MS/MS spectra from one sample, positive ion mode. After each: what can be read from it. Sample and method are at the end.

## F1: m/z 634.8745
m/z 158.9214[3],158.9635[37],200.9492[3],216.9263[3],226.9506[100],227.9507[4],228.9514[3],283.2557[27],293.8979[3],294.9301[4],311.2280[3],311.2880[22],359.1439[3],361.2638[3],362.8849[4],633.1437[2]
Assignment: Reads as inorganic or metal-containing ion. Confidence 0.80. RT = 10.0 min

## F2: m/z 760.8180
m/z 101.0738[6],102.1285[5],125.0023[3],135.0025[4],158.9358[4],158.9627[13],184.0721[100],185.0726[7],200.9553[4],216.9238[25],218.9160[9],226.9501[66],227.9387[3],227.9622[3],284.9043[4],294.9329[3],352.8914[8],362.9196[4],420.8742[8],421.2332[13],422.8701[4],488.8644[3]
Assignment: Reads as salt cluster ion (C10H10O20ClNa12+). This scan alone may not settle the call. Confidence 0.73. RT = 10.0 min

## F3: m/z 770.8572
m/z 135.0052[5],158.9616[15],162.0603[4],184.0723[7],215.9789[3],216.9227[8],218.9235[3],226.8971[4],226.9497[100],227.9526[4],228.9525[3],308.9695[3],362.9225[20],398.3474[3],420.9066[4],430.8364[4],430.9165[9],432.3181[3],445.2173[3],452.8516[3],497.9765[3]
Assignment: Reads as salt cluster ion (C11H7O18F6Na10+). Confidence 0.90. RT = 10.0 min

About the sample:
Source given for the study: animalia
Acquired on: maXis
Preparation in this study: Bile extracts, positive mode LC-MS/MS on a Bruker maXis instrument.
Material: bile
Method: positive mode LC-MS/MS, maXis
Title: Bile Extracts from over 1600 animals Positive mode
